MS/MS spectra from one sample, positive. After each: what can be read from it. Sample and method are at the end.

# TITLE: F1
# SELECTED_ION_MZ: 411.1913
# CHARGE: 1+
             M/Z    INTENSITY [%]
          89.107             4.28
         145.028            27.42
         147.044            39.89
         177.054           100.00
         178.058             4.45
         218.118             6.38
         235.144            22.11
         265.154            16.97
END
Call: Likely COc1cc(C=CC(=O)NCCCCNC(=O)C=Cc2ccc(O)cc2)ccc1O (C23H26N2O5, [M+H]+). Likely class: Cinnamic acids and derivatives. Confidence 0.73. RT 3.7 min.
Possible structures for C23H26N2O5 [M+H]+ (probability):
- COc1cc(C=CC(=O)NCCCCNC(=O)C=Cc2ccc(O)cc2)ccc1O (0.73)
- Coumaroyl feruloylputrescine, COc1cc(C=CC(=O)N(CCCCN)C(=O)C=Cc2ccc(O)cc2)ccc1O (0.04)
- none of these (0.23)
Annotated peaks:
- 89.107 = C4H13N2+
- 145.028 = C9H5O2+
- 147.044 = C9H7O2+ coumaroyl acylium
- 177.054 = C10H9O3+ feruloyl acylium
- 218.118 = C13H16NO2+ (*CCCCNC(=O)C=Cc1ccc(O)cc1)
- 235.144 = C13H19N2O2+ (*NCCCCNC(=O)C=Cc1ccc(O)cc1)
- 265.154 = C14H21N2O3+ loss of C9H6O2

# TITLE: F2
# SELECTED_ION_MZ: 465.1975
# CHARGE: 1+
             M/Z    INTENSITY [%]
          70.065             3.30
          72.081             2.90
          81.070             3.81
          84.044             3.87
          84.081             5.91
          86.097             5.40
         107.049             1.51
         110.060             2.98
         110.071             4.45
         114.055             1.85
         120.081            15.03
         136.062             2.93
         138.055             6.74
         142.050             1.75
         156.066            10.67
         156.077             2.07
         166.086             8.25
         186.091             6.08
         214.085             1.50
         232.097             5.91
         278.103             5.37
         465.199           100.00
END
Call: Ion formula probably C24H30N2NaO6+. Another ion of the same compound would help confirm this. Confidence 0.50. RT 3.6 min.
Annotated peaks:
- 70.065 = C4H8N+
- 72.081 = C4H10N+
- 81.070 = C6H9+
- 84.044 = C4H6NO+
- 84.081 = C5H10N+
- 86.097 = C5H12N+
- 107.049 = C7H7O+
- 110.060 = C6H8NO+
- 114.055 = C5H8NO2+
- 120.081 = C8H10N+
- 138.055 = C7H8NO2+
- 142.050 = C6H8NO3+
- 156.066 = C7H10NO3+
- 166.086 = C9H12NO2+
- 186.091 = C12H12NO+
- 214.085 = C13H12NO2+
- 232.097 = C13H14NO3+
- 278.103 = C14H16NO5+ loss of C10H14NNaO
- 465.199 = C24H30N2NaO6+ precursor

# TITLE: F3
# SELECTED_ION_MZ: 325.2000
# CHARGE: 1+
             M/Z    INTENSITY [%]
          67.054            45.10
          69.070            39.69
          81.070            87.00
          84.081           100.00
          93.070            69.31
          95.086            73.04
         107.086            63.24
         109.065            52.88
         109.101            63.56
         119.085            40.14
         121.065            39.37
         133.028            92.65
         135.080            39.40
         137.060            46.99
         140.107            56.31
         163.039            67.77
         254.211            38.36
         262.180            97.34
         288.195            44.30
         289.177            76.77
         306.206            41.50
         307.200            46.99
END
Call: By mass alone: 140.107 C8H14NO+, 137.060 C8H9O2+, 135.080 C9H11O+, 121.065 C8H9O+, 119.085 C9H11+, 109.101 C8H13+, 109.065 C7H9O+, 107.086 C8H11+, 95.086 C7H11+, 93.070 C7H9+, 84.081 C5H10N+, 81.070 C6H9+, 69.070 C5H9+, 67.054 C5H7+. Possible markers: 84.081 (lysine or pipecolate immonium). RT 3.6 min.

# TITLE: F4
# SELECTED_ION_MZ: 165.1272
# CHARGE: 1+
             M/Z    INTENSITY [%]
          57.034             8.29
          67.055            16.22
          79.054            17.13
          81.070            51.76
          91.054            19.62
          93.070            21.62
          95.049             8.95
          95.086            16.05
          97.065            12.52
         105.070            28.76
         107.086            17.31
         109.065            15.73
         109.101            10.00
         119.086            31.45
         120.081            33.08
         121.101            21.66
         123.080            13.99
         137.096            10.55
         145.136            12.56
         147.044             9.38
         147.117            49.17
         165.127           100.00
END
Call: Mass differences fit H2O to 147.117, C3H6 to 123.080, C2H6O to 119.086, C4H8 to 109.065. By mass alone: 147.117 C11H15+, 137.096 C9H13O+, 123.080 C8H11O+, 121.101 C9H13+, 120.081 C8H10N+, 119.086 C9H11+, 109.101 C8H13+, 109.065 C7H9O+, 107.086 C8H11+, 105.070 C8H9+, 97.065 C6H9O+, 95.086 C7H11+, 95.049 C6H7O+, 93.070 C7H9+, 91.054 C7H7+, 81.070 C6H9+, 79.054 C6H7+, 67.055 C5H7+, 57.034 C3H5O+. Possible markers: 120.081 (phenylalanine immonium), 91.054 (benzyl or tropylium). RT 3.7 min.

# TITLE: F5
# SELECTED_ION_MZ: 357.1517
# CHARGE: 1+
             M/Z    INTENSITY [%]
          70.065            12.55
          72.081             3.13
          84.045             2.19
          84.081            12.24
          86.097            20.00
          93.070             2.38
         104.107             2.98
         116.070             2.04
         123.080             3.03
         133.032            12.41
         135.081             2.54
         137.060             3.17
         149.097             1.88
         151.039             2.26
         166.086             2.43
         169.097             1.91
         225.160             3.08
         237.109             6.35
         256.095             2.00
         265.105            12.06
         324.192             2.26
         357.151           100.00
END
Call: By mass alone: 169.097 C8H13N2O2+, 149.097 C10H13O+, 135.081 C9H11O+, 116.070 C5H10NO2+, 104.107 C5H14NO+, 93.070 C7H9+, 86.097 C5H12N+, 84.081 C5H10N+, 84.045 C4H6NO+, 72.081 C4H10N+, 70.065 C4H8N+. Possible markers: 86.097 (leucine or isoleucine immonium), 84.081 (lysine or pipecolate immonium), 70.065 (proline immonium). RT 3.1 min.

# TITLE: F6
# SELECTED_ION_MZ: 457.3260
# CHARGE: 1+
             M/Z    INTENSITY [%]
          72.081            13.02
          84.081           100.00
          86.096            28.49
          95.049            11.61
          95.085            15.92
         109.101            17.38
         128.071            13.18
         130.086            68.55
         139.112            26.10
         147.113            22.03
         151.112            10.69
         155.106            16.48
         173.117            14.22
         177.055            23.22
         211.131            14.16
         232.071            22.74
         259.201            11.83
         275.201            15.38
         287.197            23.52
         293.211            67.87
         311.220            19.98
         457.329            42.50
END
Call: Ion formula probably C24H45N2O6+. Confidence 0.56. RT 3.6 min.
Annotated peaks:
- 72.081 = C4H10N+
- 84.081 = C5H10N+
- 86.096 = C5H12N+
- 95.049 = C6H7O+
- 95.085 = C7H11+
- 109.101 = C8H13+
- 128.071 = C6H10NO2+
- 130.086 = C6H12NO2+
- 139.112 = C9H15O+
- 147.113 = C6H15N2O2+
- 151.112 = C10H15O+
- 155.106 = C9H15O2+
- 173.117 = C9H17O3+
- 177.055 = C10H9O3+
- 259.201 = C13H27N2O3+ loss of C11H18O3
- 287.197 = C14H27N2O4+ loss of C10H18O2
- 293.211 = C18H29O3+ loss of C6H16N2O3
- 311.220 = C18H31O4+ loss of C6H14N2O2
- 457.329 = C24H45N2O6+ precursor

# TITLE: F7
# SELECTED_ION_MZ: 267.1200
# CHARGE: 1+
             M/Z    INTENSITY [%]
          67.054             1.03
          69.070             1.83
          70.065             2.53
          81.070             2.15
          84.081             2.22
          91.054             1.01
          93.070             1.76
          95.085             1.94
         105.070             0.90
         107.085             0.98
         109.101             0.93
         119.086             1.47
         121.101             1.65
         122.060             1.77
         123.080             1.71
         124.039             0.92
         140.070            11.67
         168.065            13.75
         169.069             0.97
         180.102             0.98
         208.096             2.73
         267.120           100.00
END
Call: By mass alone: 122.060 C7H8NO+, 121.101 C9H13+, 109.101 C8H13+, 107.085 C8H11+, 105.070 C8H9+, 95.085 C7H11+, 93.070 C7H9+, 91.054 C7H7+, 84.081 C5H10N+, 81.070 C6H9+, 70.065 C4H8N+, 69.070 C5H9+, 67.054 C5H7+. Possible markers: 84.081 (lysine or pipecolate immonium), 70.065 (proline immonium). RT 3.3 min.

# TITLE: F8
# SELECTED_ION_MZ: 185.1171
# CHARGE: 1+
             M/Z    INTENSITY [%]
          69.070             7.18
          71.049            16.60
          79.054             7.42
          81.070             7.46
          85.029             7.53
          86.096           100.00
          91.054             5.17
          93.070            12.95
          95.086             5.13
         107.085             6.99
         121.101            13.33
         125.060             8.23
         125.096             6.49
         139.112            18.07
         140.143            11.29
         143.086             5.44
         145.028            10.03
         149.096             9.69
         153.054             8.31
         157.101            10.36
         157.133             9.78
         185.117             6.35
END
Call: Mass differences fit CH2O2 to 139.112, CH2O2 + H2O to 121.101. By mass alone: 139.112 C9H15O+, 125.096 C8H13O+, 125.060 C7H9O2+, 121.101 C9H13+, 107.085 C8H11+, 95.086 C7H11+, 93.070 C7H9+, 85.029 C4H5O2+, 81.070 C6H9+, 79.054 C6H7+, 71.049 C4H7O+, 69.070 C5H9+. RT 3.0 min.

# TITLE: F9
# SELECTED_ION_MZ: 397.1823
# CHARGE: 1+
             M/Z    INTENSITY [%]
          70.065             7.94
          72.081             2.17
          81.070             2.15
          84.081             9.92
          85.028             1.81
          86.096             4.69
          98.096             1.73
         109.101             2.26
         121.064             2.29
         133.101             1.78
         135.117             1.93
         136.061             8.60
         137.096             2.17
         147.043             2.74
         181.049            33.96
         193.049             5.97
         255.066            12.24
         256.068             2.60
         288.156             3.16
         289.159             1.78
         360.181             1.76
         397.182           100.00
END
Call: Formula candidates: C16H25N6O6+, score 0.15. By mass alone: 136.061 C5H6N5+, 135.117 C10H15+, 133.101 C10H13+, 109.101 C8H13+, 98.096 C6H12N+, 86.096 C5H12N+, 85.028 C4H5O2+, 84.081 C5H10N+, 81.070 C6H9+, 72.081 C4H10N+, 70.065 C4H8N+. Possible markers: 136.061 (protonated adenine), 84.081 (lysine or pipecolate immonium), 70.065 (proline immonium). RT 3.4 min.

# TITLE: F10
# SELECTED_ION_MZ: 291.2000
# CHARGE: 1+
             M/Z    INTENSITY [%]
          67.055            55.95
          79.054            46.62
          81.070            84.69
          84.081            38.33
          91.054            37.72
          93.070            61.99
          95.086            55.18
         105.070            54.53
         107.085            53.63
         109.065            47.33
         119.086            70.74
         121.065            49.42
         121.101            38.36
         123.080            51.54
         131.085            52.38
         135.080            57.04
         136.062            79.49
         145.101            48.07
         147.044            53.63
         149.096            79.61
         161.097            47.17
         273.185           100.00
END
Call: By mass alone: 91.054 C7H7+, 84.081 C5H10N+, 81.070 C6H9+, 79.054 C6H7+, 67.055 C5H7+. Possible markers: 91.054 (benzyl or tropylium), 84.081 (lysine or pipecolate immonium). RT 3.3 min.

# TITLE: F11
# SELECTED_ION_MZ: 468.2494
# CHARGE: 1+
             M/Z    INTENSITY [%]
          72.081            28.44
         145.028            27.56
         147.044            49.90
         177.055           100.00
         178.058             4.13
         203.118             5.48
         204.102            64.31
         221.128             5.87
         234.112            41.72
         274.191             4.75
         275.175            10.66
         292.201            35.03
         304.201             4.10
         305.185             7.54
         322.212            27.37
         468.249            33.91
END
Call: Tentatively COc1cc(C=CC(=O)NCCCCN(CCCN)C(=O)C=Cc2ccc(O)cc2)ccc1O or a related isomer (C26H33N3O5, [M+H]+). Likely class: Cinnamic acids and derivatives. Confidence 0.53. RT 3.1 min.
Possible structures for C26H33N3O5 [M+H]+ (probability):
- COc1cc(C=CC(=O)NCCCCN(CCCN)C(=O)C=Cc2ccc(O)cc2)ccc1O (0.12)
- COc1cc(C=CC(=O)NCCCCNCCCNC(=O)C=Cc2ccc(O)cc2)ccc1O (0.11)
- COc1cc(C=CC(=O)N(CCCCN)CCCNC(=O)C=Cc2ccc(O)cc2)ccc1O (0.10)
- COc1cc(C=CC(=O)NCCCNCCCCNC(=O)C=Cc2ccc(O)cc2)ccc1O (0.05)
- none of these (0.62)
Annotated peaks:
- 72.081 = C4H10N+
- 145.028 = C9H5O2+
- 147.044 = C9H7O2+
- 177.055 = C10H9O3+
- 203.118 = C12H15N2O+
- 204.102 = C12H14NO2+
- 221.128 = C12H17N2O2+
- 234.112 = C13H16NO3+
- 274.191 = C16H24N3O+ loss of C10H10O4
- 275.175 = C16H23N2O2+ loss of C10H11NO3
- 292.201 = C16H26N3O2+ loss of C10H8O3
- 304.201 = C17H26N3O2+ loss of C9H8O3
- 305.185 = C17H25N2O3+ loss of C9H9NO2
- 322.212 = C17H28N3O3+ loss of C9H6O2
- 468.249 = C26H34N3O5+ precursor

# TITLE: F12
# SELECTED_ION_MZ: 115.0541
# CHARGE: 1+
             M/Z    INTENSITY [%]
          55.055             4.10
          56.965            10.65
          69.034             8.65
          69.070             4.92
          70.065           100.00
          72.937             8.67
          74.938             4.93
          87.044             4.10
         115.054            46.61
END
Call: Unassigned. RT 3.6 min.

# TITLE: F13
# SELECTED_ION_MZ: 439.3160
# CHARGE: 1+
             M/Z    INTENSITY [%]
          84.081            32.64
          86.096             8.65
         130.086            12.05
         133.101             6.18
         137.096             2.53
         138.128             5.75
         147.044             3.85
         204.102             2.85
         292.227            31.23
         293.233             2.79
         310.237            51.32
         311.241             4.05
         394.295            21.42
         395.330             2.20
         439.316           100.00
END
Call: Ion formula probably C24H43N2O5+. This scan alone may not settle the call. Confidence 0.73. RT 3.4 min.
Annotated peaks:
- 84.081 = C5H10N+
- 86.096 = C5H12N+
- 130.086 = C6H12NO2+
- 133.101 = C10H13+
- 137.096 = C9H13O+
- 138.128 = C9H16N+
- 147.044 = C9H7O2+
- 204.102 = C12H14NO2+
- 292.227 = C18H30NO2+ loss of C6H13NO3
- 310.237 = C18H32NO3+ loss of C6H11NO2
- 394.295 = C23H40NO4+ loss of CH3NO
- 439.316 = C24H43N2O5+ precursor

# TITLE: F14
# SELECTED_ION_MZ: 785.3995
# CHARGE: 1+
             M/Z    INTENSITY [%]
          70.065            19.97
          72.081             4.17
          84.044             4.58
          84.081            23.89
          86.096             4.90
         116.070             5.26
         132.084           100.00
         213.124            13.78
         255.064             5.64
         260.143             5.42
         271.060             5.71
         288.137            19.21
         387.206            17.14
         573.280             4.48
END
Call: Likely formula C38H56N8O8S ([M+H]+, ion C38H57N8O8S+). Confidence 0.77. RT 3.6 min.
Possible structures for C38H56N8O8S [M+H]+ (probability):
- CSCCC(C(=O)NC(CCC(N)=O)C(=O)NC(C(=O)NC(Cc1c[nH]c2ccccc12)C(=O)N1CCCC1C(=O)N1CCCC1C(=O)O)C(C)C)N(C)C (in silico) (0.10)
- none of these (0.90)
Annotated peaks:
- 70.065 = C4H8N+
- 72.081 = C4H10N+
- 84.044 = C4H6NO+
- 84.081 = C5H10N+
- 86.096 = C5H12N+
- 116.070 = C5H10NO2+
- 132.084 = C6H14NS+

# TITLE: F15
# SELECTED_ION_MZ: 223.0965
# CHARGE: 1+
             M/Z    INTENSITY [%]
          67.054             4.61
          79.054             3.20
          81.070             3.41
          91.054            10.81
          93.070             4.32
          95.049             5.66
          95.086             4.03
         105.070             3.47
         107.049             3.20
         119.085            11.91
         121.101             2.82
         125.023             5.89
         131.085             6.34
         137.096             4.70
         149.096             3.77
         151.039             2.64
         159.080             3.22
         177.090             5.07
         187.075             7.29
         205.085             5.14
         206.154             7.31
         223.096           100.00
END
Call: Mass differences fit H2O to 205.085, 2 H2O to 187.075, CH2O2 to 177.090, C5H8O4 to 91.054. By mass alone: 149.096 C10H13O+, 137.096 C9H13O+, 131.085 C10H11+, 125.023 C6H5O3+, 121.101 C9H13+, 119.085 C9H11+, 107.049 C7H7O+, 105.070 C8H9+, 95.086 C7H11+, 95.049 C6H7O+, 93.070 C7H9+, 91.054 C7H7+, 81.070 C6H9+, 79.054 C6H7+, 67.054 C5H7+. Possible markers: 91.054 (benzyl or tropylium). RT 3.3 min.

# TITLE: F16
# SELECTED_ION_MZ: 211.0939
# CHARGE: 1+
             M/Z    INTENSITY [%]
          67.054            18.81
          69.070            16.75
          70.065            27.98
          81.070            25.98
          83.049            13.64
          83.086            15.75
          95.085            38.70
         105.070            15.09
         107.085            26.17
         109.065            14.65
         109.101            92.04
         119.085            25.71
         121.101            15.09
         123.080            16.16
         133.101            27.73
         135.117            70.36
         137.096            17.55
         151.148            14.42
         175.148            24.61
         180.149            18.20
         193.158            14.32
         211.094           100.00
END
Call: By mass alone: 109.101 C8H13+, 95.085 C7H11+, 83.086 C6H11+, 83.049 C5H7O+, 81.070 C6H9+, 70.065 C4H8N+, 69.070 C5H9+, 67.054 C5H7+. Possible markers: 70.065 (proline immonium). RT 3.2 min.

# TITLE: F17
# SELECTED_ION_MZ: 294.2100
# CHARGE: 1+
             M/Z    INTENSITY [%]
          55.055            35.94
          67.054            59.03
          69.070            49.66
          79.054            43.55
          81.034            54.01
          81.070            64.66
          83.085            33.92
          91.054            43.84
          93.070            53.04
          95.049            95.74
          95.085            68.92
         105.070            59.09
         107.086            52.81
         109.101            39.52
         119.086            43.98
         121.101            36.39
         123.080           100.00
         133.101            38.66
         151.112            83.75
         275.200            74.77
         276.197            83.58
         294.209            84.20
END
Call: Formula candidates: C14H32NO3S+, score 0.13. By mass alone: 93.070 C7H9+, 91.054 C7H7+, 83.085 C6H11+, 81.070 C6H9+, 81.034 C5H5O+, 79.054 C6H7+, 69.070 C5H9+, 67.054 C5H7+, 55.055 C4H7+. Possible markers: 91.054 (benzyl or tropylium). RT 3.6 min.

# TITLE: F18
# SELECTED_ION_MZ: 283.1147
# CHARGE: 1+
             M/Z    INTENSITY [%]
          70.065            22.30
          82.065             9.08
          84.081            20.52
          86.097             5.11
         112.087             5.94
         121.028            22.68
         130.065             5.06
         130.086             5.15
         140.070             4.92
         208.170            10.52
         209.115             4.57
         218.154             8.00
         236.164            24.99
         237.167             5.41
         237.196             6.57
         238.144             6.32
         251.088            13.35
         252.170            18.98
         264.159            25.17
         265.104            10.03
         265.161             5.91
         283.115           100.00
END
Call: Mass differences fit H2O to 265.104, CH4O to 251.088, C2H2O3 to 209.115. By mass alone: 140.070 C7H10NO2+, 130.086 C6H12NO2+, 130.065 C9H8N+, 112.087 C5H10N3+, 86.097 C5H12N+, 84.081 C5H10N+, 82.065 C5H8N+, 70.065 C4H8N+. Possible markers: 130.065 (indole methylene), 86.097 (leucine or isoleucine immonium), 84.081 (lysine or pipecolate immonium). RT 3.1 min.

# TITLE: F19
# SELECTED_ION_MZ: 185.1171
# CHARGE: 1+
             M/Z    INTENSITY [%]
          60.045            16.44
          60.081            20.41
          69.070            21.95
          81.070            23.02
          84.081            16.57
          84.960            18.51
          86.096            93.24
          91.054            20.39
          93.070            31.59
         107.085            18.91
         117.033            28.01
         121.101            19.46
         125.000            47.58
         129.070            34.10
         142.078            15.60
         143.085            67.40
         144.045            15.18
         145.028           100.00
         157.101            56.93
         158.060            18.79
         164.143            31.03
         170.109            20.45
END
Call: Mass differences fit CH2O2 + H2O to 121.101. By mass alone: 121.101 C9H13+, 107.085 C8H11+, 93.070 C7H9+, 81.070 C6H9+, 69.070 C5H9+, 60.081 C3H10N+. RT 3.7 min.

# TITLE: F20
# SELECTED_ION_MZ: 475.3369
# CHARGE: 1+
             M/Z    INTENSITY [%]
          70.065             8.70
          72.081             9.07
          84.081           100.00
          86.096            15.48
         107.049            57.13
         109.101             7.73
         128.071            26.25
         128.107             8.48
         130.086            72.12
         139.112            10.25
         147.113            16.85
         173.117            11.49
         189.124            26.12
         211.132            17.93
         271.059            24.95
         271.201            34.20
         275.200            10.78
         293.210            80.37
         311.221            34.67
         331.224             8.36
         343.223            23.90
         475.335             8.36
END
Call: Ion formula probably C24H47N2O7+. Confidence 0.59. RT 3.4 min.
Annotated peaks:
- 70.065 = C4H8N+
- 72.081 = C4H10N+
- 84.081 = C5H10N+
- 86.096 = C5H12N+
- 107.049 = C7H7O+
- 109.101 = C8H13+
- 128.071 = C6H10NO2+
- 128.107 = C7H14NO+
- 130.086 = C6H12NO2+
- 139.112 = C9H15O+
- 147.113 = C6H15N2O2+
- 173.117 = C9H17O3+
- 189.124 = C8H17N2O3+
- 211.132 = C12H19O3+
- 271.201 = C14H27N2O3+
- 311.221 = C18H31O4+ loss of C6H16N2O3
- 331.224 = C16H31N2O5+ loss of C8H16O2
- 343.223 = C17H31N2O5+ loss of C7H16O2
- 475.335 = C24H47N2O7+ precursor

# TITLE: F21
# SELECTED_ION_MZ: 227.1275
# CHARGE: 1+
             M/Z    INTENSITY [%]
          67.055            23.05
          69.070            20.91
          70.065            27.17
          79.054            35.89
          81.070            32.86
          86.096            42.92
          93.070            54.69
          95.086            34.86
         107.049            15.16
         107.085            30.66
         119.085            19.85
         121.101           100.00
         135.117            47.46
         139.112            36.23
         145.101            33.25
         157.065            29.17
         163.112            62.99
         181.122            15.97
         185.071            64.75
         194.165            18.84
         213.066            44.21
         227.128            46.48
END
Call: Mass differences fit CH2O2 to 181.122, CH2O2 + H2O to 163.112, C5H8O4 to 95.086, C6H10O4 to 81.070. By mass alone: 163.112 C11H15O+, 139.112 C9H15O+, 135.117 C10H15+, 121.101 C9H13+, 119.085 C9H11+, 107.085 C8H11+, 107.049 C7H7O+, 95.086 C7H11+, 93.070 C7H9+, 86.096 C5H12N+, 81.070 C6H9+, 79.054 C6H7+, 70.065 C4H8N+, 69.070 C5H9+, 67.055 C5H7+. Possible markers: 86.096 (leucine or isoleucine immonium), 70.065 (proline immonium). RT 3.4 min.

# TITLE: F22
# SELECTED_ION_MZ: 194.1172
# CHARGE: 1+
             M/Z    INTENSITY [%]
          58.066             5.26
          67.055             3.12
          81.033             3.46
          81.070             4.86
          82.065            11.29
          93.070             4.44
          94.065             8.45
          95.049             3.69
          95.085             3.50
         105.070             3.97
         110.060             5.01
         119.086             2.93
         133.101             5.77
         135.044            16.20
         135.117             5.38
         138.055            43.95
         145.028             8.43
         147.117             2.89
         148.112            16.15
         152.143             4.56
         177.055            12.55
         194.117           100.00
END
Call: Likely formula C11H15NO2 ([M+H]+, ion C11H16NO2+). Confidence 0.85. RT 3.6 min.
Possible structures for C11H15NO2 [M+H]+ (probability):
- Isobutamben, CC(C)COC(=O)c1ccc(N)cc1 (0.15)
- none of these (0.85)
Annotated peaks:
- 58.066 = C3H8N+ loss of C8H8O2
- 67.055 = C5H7+ loss of C6H9NO2
- 81.033 = C5H5O+ loss of C6H11NO
- 81.070 = C6H9+ loss of C5H7NO2
- 82.065 = C5H8N+ loss of C6H8O2
- 93.070 = C7H9+ loss of C4H7NO2
- 94.065 = C6H8N+ loss of C5H8O2
- 95.049 = C6H7O+ loss of C5H9NO
- 95.085 = C7H11+ loss of C4H5NO2
- 105.070 = C8H9+ loss of C3H7NO2
- 110.060 = C6H8NO+ loss of C5H8O
- 119.086 = C9H11+ loss of C2H5NO2
- 133.101 = C10H13+ loss of CH3NO2
- 135.044 = C8H7O2+ loss of C3H9N
- 135.117 = C10H15+ loss of CHNO2
- 138.055 = C7H8NO2+ loss of C4H8
- 148.112 = C10H14N+ loss of CH2O2
- 194.117 = C11H16NO2+ precursor

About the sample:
Source given for the study: C57BL/6N
Mass spectrometer: Q Exactive
Time: surgery
Latitude and longitude as deposited: 42.06 N, 87.67 W
Extract: methanol-water (1:1)
Material: control food
Method: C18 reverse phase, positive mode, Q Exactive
Project: ONR Primary - Stool
